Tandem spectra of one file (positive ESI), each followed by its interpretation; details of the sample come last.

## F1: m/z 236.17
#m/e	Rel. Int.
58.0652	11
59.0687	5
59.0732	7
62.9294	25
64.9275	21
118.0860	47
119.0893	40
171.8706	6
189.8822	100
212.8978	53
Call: No formula scored well. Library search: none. Retention 9.8 min.

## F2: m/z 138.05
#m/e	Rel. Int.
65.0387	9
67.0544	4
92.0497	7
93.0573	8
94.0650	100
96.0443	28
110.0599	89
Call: Small ions: 65.0387 C5H5+. No formula scored well. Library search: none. Retention 9.8 min.

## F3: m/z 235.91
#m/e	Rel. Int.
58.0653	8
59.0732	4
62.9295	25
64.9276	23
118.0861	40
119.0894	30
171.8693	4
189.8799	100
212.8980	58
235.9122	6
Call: Likely inorganic or metal-containing ion. Retention 9.8 min.

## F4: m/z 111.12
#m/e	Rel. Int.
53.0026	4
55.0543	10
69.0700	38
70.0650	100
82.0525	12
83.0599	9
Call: No formula scored well. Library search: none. Retention 9.8 min.

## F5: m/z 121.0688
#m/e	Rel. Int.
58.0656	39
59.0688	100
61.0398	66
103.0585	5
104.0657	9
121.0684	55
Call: Ion formula probably C4H10NO3+. What was isolated is the M+1 isotope of that ion. Retention 9.9 min.

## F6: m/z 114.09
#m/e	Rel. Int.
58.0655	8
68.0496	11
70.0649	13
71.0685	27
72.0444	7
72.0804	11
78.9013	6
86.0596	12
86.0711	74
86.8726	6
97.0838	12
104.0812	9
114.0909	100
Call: Small ions: 86.0711 C3H8N3+, 86.0596 C4H8NO+, 72.0804 C4H10N+, 72.0444 C3H6NO+, 70.0649 C4H8N+, 68.0496 C4H6N+, 58.0655 C3H8N+. Often a marker: 70.0649 (proline immonium); isomers are possible. No formula scored well. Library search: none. Retention 9.8 min.

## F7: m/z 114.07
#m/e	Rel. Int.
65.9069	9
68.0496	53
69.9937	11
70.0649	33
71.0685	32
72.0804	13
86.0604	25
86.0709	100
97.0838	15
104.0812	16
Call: No formula scored well. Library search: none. Retention 10.0 min.

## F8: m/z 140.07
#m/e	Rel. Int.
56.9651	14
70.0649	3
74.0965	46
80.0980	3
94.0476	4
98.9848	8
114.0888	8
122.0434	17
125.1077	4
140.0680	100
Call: Small ions: 74.0965 C4H12N+, 70.0649 C4H8N+. No formula scored well. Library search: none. Retention 9.8 min.

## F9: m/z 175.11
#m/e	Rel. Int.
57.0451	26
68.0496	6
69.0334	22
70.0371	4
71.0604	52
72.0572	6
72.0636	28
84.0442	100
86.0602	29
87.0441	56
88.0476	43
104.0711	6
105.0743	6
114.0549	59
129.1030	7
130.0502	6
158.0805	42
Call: Small ions: 130.0502 C5H8NO3+, 104.0711 C4H10NO2+, 69.0334 C4H5O+, 57.0451 C2H5N2+. No formula scored well. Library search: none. Retention 9.9 min.

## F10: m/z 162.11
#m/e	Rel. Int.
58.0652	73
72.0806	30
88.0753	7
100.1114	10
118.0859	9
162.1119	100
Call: Small ions: 118.0859 C5H12NO2+, 88.0753 C4H10NO+. No formula scored well. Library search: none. Retention 9.9 min.

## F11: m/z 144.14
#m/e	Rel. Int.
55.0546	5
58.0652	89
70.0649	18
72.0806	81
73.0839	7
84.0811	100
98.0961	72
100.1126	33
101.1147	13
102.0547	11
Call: Small ions: 100.1126 C6H14N+, 84.0811 C5H10N+, 72.0806 C4H10N+, 70.0649 C4H8N+, 58.0652 C3H8N+, 55.0546 C4H7+. Often a marker: 84.0811 (lysine or pipecolate immonium), 70.0649 (proline immonium); isomers are possible. No formula scored well. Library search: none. Retention 9.9 min.

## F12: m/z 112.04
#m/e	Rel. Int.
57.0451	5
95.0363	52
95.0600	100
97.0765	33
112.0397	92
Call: No formula scored well. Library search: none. Retention 9.9 min.

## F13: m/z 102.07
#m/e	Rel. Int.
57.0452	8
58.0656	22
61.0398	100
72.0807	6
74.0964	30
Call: No formula scored well. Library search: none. Retention 9.8 min.

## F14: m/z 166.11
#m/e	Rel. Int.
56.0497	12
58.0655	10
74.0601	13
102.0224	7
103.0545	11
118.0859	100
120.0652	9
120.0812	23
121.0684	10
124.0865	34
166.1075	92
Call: Small ions: 124.0865 C6H10N3+, 120.0812 C8H10N+, 58.0655 C3H8N+. Often a marker: 120.0812 (phenylalanine immonium); isomers are possible. No formula scored well. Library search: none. Retention 9.9 min.

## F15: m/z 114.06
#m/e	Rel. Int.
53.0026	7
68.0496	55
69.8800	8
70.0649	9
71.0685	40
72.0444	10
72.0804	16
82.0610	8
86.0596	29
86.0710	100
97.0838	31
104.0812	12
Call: No formula scored well. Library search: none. Retention 9.9 min.

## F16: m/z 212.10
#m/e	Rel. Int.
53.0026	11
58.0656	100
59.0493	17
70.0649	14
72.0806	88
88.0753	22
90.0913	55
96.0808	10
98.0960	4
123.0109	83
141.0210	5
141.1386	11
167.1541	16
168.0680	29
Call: Small ions: 90.0913 C4H12NO+, 88.0753 C4H10NO+, 72.0806 C4H10N+, 70.0649 C4H8N+, 59.0493 C3H7O+, 58.0656 C3H8N+. No formula scored well. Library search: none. Retention 9.9 min.

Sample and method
Source: Homo sapiens
Instrument: Q Exactive
Material: urine
Method: pHILIC, Q Exactive, positive mode MS/MS
Clinical group: resistant hypertension patients
Extract: chloroform/methanol/water (1:3:1)
Smoking: ExSmoker
Title: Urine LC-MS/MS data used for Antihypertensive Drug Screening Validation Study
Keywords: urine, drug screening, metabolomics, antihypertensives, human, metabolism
